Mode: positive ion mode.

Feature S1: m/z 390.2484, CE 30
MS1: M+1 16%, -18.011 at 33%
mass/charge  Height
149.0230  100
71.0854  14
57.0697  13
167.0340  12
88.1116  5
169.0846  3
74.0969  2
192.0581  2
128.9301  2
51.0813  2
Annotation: Tentative composition C19H36NO7+. This spectrum alone may not be enough to confirm it. Estimated probability 0.54. Retention time: 298 s.
Annotated peaks: 57.0697: C4H9+ | 71.0854: C5H11+ | 149.0230: C8H5O3+ | 167.0340: C8H7O4+

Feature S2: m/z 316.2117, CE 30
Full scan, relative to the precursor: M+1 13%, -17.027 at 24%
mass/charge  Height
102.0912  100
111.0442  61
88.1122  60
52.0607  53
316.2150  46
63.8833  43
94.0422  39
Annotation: Tentative composition C16H30NO5+. Estimated probability 0.62. Retention time: 297 s.
Annotated peaks: 88.1122: C5H14N+ | 102.0912: C5H12NO+ | 111.0442: C6H7O2+ | 316.2150: C16H30NO5+ precursor

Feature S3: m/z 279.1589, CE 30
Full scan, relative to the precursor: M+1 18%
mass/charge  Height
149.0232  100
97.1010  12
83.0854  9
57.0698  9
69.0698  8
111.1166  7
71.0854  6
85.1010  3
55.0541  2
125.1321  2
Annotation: Ion C16H23O4+, likely [M+H]+ of C16H22O4; structure open. Estimated probability 0.95. Retention time: 296 s.
Annotated peaks: 57.0698: C4H9+ | 69.0698: C5H9+ | 71.0854: C5H11+ | 83.0854: C6H11+ | 97.1010: C7H13+ | 111.1166: C8H15+ | 149.0232: C8H5O3+
Ranked candidates for C16H22O4 [M+H]+: 30% Dibutyl phthalate, CCCCOC(=O)c1ccccc1C(=O)OCCCC | 8% Diisobutyl phthalate, CC(C)COC(=O)c1ccccc1C(=O)OCC(C)C | 62% not listed

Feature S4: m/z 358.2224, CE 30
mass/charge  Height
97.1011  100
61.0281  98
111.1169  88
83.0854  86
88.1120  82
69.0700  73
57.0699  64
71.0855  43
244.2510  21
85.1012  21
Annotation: Tentative composition C18H32NO6+. A better scan would help confirm this. Estimated probability 0.88. The spectrum may be mixed. Retention time: 297 s.
Annotated peaks: 57.0699: C4H9+ | 61.0281: C2H5O2+ | 69.0700: C5H9+ | 71.0855: C5H11+ | 83.0854: C6H11+ | 85.1012: C6H13+ | 88.1120: C5H14N+ | 97.1011: C7H13+ | 111.1169: C8H15+

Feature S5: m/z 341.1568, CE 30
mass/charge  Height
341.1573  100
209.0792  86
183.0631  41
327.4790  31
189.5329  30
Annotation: Tentative composition C15H26NaO7+. A better scan would help confirm this. The spectrum may be mixed. Retention time: 295 s.

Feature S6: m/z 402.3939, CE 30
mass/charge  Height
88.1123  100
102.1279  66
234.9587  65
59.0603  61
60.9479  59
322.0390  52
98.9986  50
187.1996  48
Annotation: Tentative composition C24H52NO3+. Some main peaks are unassigned, so the spectrum may be mixed. The spectrum may be mixed. Retention time: 295 s.

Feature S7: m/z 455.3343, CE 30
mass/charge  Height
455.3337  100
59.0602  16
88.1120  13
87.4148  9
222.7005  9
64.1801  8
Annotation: Tentative composition C24H48NaO6+. This ion alone may not settle the call. The spectrum may be mixed. Retention time: 297 s.

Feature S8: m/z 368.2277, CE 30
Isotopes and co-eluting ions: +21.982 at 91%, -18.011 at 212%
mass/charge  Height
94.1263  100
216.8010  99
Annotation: Tentative composition C16H34NO8+. This ion alone may not settle the call. Some main peaks are unassigned, so the spectrum may be mixed. Retention time: 296 s.

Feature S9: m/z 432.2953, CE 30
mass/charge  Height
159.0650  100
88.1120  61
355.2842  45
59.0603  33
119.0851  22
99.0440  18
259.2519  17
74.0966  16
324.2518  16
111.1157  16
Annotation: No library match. Formula candidates: C22H42NO7+ 0.67. Assuming C22H42NO7+: assigned ions: 355.2842 C21H39O4+, 159.0650 C7H11O4+, 119.0851 C9H11+, 111.1157 C8H15+, 99.0440 C5H7O2+. The spectrum may be mixed. Retention time: 294 s.

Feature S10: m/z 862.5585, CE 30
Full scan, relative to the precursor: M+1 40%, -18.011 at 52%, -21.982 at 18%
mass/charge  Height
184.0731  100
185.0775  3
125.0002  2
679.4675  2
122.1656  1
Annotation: Tentative composition C48H81NO10P+. Estimated probability 0.82. Retention time: 299 s.
Annotated peaks: 184.0731: C5H15NO4P+
Ranked candidates for C48H80NO10P [M+H]+: 4% CCCCCC=CCC=CCC=CC=CC(=O)CCCC(=O)OC(COC(=O)CCCCCCCCc1oc(CCCCC)c(C)c1C)COP(=O)([O-])OCC[N+](C)(C)C | 4% CCCCCC=CCC=CCC=CC=CC(=O)CCCC(=O)OC(COC(=O)CCCCCCCCCCc1oc(CCC)c(C)c1C)COP(=O)([O-])OCC[N+](C)(C)C | 3% CCC=CC(O)CC=CC=CCC=CCC=CCCCC(=O)OC(COC(=O)CCCCCCCCc1oc(CCCCC)c(C)c1C)COP(=O)([O-])OCC[N+](C)(C)C | 3% CCCCCC=CCC=CCC=CC=CC(=O)CCCC(=O)OCC(COP(=O)([O-])OCC[N+](C)(C)C)OC(=O)CCCCCCCCc1oc(CCCCC)c(C)c1C | 86% not listed

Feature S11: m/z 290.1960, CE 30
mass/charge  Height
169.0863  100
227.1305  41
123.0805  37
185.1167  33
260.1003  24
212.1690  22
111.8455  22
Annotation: Tentative composition C14H28NO5+. A better scan would help confirm this. Some main peaks are unassigned, so the spectrum may be mixed. The spectrum may be mixed. Retention time: 297 s.

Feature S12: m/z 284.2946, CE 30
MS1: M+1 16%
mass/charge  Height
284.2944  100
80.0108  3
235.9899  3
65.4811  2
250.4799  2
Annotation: Tentative composition C18H38NO+. A better scan would help confirm this. Retention time: 299 s.

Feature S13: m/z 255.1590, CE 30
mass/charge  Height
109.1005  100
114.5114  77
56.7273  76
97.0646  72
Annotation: Tentative composition C14H23O4+. A better scan would help confirm this. Estimated probability 0.77. The spectrum may be mixed. Retention time: 299 s.
Annotated peaks: 97.0646: C6H9O+ | 109.1005: C8H13+

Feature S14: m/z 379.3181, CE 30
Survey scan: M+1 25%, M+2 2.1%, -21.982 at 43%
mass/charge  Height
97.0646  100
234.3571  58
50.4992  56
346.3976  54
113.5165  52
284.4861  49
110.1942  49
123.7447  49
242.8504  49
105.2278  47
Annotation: The ion is C22H44NaO3+. This ion alone may not settle the call. Some main peaks are unassigned, so the spectrum may be mixed. Retention time: 296 s.

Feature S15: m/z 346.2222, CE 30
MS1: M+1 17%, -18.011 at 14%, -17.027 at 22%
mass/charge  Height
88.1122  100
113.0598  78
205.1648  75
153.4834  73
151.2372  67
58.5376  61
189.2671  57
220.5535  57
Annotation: Tentative composition C17H32NO6+. A better scan would help confirm this. Some main peaks are unassigned, so the spectrum may be mixed. Retention time: 295 s.

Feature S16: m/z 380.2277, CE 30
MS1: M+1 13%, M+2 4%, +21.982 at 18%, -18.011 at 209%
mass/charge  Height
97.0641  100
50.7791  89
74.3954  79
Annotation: The ion is C17H34NO8+. This ion alone may not settle the call. Retention time: 298 s.

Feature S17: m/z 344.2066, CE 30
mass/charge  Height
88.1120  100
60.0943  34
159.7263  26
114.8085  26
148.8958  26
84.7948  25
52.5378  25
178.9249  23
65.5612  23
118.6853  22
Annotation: Tentative composition C17H30NO6+. This ion alone may not settle the call. Some main peaks are unassigned, so the spectrum may be mixed. The spectrum may be mixed. Retention time: 297 s.

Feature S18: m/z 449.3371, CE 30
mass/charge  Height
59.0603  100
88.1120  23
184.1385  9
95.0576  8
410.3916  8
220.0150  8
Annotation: Tentative composition C26H45N2O4+. A better scan would help confirm this. Estimated probability 0.83. The spectrum may be mixed. Retention time: 295 s.
Annotated peaks: 59.0603: C2H7N2+ | 88.1120: C5H14N+

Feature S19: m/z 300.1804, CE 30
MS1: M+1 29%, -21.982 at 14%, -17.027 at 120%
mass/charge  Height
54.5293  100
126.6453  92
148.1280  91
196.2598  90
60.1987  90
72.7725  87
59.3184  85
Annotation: Tentative composition C15H26NO5+. A better scan would help confirm this. Some main peaks are unassigned, so the spectrum may be mixed. Retention time: 294 s.

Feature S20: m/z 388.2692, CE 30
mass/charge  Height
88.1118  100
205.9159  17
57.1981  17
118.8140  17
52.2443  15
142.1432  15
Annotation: Tentative composition C20H38NO6+. A better scan would help confirm this. Estimated probability 0.77. The spectrum may be mixed. Retention time: 298 s.
Annotated peaks: 88.1118: C5H14N+

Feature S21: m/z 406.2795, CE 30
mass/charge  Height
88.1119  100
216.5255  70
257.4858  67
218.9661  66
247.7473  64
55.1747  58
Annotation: Tentative composition C20H40NO7+. A better scan would help confirm this. Some main peaks are unassigned, so the spectrum may be mixed. The spectrum may be mixed. Retention time: 297 s.

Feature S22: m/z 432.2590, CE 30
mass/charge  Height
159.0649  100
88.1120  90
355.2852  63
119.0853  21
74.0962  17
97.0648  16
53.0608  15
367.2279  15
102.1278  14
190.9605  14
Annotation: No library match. Formula: undetermined. Low-mass fragments fit 159.0649 C7H11O4+, 119.0853 C9H11+, 102.1278 C6H16N+, 97.0648 C6H9O+, 88.1120 C5H14N+, 74.0962 C4H12N+. The spectrum may be mixed. Retention time: 299 s.

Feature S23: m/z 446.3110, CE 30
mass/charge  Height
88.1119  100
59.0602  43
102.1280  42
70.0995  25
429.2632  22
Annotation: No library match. Formula: undetermined. Low-mass fragments fit 102.1280 C6H16N+, 88.1119 C5H14N+, 59.0602 C2H7N2+. The spectrum may be mixed. Retention time: 294 s.

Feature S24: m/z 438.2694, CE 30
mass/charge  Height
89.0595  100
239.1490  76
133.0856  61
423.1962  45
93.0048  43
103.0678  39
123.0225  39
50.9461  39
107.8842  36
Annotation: Tentative composition C20H40NO9+. This ion alone may not settle the call. Estimated probability 0.63. The spectrum may be mixed. Retention time: 298 s.
Annotated peaks: 89.0595: C4H9O2+ | 133.0856: C6H13O3+ | 239.1490: C10H23O6+

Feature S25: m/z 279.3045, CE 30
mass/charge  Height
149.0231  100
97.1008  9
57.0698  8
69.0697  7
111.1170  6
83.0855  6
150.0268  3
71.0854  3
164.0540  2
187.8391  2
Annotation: The ion is C20H39+. This ion alone may not settle the call. Some main peaks are unassigned, so the spectrum may be mixed. The spectrum may be mixed. Retention time: 295 s.

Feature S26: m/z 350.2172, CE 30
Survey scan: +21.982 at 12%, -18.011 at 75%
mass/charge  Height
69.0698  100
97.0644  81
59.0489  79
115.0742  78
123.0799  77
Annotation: Tentative composition C16H32NO7+. Estimated probability 0.80. Retention time: 295 s.
Annotated peaks: 59.0489: C3H7O+ | 69.0698: C5H9+ | 97.0644: C6H9O+ | 115.0742: C6H11O2+ | 123.0799: C8H11O+

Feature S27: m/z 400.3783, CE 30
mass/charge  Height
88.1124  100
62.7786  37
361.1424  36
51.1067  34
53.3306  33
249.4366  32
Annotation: The ion is C24H50NO3+. A better scan would help confirm this. Some main peaks are unassigned, so the spectrum may be mixed. The spectrum may be mixed. Retention time: 297 s.

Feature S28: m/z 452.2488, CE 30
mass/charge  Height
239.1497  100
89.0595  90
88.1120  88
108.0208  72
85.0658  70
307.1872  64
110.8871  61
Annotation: Tentative composition C20H38NO10+. This spectrum alone may not be enough to confirm it. The spectrum may be mixed. Retention time: 294 s.

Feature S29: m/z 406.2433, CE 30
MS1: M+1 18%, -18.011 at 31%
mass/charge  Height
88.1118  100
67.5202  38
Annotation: Tentative composition C19H36NO8+. A better scan would help confirm this. Estimated probability 0.75. Retention time: 295 s.

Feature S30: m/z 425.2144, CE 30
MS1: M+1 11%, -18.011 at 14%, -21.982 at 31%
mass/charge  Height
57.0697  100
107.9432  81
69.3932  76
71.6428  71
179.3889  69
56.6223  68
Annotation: Tentative composition C20H34NaO8+. This ion alone may not settle the call. Some main peaks are unassigned, so the spectrum may be mixed. Retention time: 294 s.

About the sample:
Species: Caenorhabditis elegans
Instrument: Thermo Orbitrap ID-X Tribrid
This injection: medium: NGM plates with OP50, 51 mM NaCl; method: positive mode lipidomics, C18; time: day 1 adult; material: whole worms (day 1 adults); genotype: osm-8(dr170) mutant; sample source: C.Elegans tissue
Dataset: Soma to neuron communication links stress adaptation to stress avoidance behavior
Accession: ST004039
